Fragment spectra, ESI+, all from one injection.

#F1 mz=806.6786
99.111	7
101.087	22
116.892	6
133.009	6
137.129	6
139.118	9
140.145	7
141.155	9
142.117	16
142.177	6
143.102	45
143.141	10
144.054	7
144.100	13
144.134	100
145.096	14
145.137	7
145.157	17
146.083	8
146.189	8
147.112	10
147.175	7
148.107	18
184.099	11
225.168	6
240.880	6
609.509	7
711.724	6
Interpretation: Fragments with one fitting formula: 148.107 C5H14N3O2+, 147.112 C6H15N2O2+, 145.096 C6H13N2O2+. No formula scored well. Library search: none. It comes off at 11.4 min.

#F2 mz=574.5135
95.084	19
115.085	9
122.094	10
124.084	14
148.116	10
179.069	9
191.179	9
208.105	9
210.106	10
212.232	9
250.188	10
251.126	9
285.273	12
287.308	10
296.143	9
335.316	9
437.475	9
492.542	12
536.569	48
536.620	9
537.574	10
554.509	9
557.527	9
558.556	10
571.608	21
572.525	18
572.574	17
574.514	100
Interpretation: Tentative composition C35H69NNaO3+. Another ion of the same compound would help confirm this. It comes off at 11.8 min.

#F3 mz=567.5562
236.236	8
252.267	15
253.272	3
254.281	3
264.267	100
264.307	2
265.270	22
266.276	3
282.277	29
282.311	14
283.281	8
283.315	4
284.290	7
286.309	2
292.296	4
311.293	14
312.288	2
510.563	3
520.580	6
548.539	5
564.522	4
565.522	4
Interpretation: Candidate ion formulas, none certain: C39H71N2+, score 0.14. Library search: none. It comes off at 12.5 min.

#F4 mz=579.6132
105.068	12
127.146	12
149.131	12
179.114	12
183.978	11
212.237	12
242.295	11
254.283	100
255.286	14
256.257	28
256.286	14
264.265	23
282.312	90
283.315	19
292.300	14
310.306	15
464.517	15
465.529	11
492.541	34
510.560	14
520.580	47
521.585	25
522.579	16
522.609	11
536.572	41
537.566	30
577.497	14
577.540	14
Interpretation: Losses from the precursor: C3H6 to 537.566. Fragments with one fitting formula: 149.131 C11H17+. No formula scored well. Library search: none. It comes off at 11.8 min.

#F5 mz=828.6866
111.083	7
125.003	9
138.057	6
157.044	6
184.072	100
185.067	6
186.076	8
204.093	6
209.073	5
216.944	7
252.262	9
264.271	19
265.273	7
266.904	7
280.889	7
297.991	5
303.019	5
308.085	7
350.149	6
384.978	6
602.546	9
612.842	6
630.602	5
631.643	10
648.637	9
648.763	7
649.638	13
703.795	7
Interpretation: Probably SM 42:3;O2, C47H91N2O6P, as [M+NH4]+. A better scan would help confirm this. It comes off at 13.5 min.
Peaks: 185.067: C4H14N2O4P+ | 631.643: C42H83N2O+ | 648.637: C41H82N3O2+

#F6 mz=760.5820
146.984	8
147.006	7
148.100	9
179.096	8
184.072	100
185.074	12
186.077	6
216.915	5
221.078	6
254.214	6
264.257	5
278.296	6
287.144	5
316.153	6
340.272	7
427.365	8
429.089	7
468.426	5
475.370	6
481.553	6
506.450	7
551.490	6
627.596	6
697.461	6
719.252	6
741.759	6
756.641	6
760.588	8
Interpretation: C42H83NO8P+; most likely C42H82NO8P as [M+H]+. No structure assigned. Likely class: Glycerophospholipids. It comes off at 12.0 min.
Peaks: 146.984: C4H4O4P+ | 147.006: CH8O6P+ | 184.072: C5H15NO4P+ | 760.588: precursor

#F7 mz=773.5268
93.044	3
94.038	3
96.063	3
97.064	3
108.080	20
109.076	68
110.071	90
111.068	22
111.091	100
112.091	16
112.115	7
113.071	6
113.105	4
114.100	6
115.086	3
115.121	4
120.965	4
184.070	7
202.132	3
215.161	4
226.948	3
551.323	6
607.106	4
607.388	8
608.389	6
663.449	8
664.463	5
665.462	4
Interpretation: Fragments with one fitting formula: 113.071 C5H9N2O+, 111.091 C6H11N2+, 109.076 C6H9N2+, 108.080 C7H10N+. No formula scored well. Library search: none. It comes off at 11.4 min.

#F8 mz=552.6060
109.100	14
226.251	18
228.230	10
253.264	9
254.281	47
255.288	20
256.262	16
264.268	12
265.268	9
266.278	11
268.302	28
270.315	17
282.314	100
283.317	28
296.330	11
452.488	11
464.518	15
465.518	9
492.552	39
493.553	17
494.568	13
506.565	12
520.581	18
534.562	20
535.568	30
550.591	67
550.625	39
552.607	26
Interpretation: Tentative composition C37H78NO+. It comes off at 12.4 min.

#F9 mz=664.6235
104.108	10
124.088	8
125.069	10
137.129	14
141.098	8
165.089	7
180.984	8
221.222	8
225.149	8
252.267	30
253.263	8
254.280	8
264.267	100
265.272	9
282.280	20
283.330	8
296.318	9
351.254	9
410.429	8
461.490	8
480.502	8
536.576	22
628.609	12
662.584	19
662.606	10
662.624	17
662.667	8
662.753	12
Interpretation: Tentatively the lipid Cer 42:2;O3 (C42H81NO4, [M+H]+). A better scan would help confirm this. It comes off at 11.9 min.
Peaks: 225.149: C13H21O3+ | 252.267: C17H34N+ | 264.267: C18H34N+ | 282.280: C18H36NO+ | 536.576: C36H74NO+

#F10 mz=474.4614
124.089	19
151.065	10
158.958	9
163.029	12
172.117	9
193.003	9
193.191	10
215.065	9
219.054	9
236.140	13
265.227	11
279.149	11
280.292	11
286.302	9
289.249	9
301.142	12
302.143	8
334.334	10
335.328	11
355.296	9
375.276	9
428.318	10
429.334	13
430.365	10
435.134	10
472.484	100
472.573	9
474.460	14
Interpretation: Tentative composition C30H61NNaO+. Another ion of the same compound would help confirm this. It comes off at 12.3 min.

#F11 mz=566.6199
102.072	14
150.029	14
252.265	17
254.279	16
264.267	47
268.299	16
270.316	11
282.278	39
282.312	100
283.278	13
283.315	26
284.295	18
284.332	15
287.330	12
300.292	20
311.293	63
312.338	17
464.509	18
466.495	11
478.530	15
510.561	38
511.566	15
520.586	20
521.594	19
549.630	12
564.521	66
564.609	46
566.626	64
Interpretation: Tentative composition C38H80NO+. Much of the strong signal is not assigned to this ion. It comes off at 13.0 min.

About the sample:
Source: Homo sapiens
Mass spectrometer: maXis
Sample: dose: pH 5.5; clinical group: cystic fibrosis; material: cystic fibrosis sputum; treatment: culture in medium at set pH
Title: WinCF pH Experiment Dec 2015
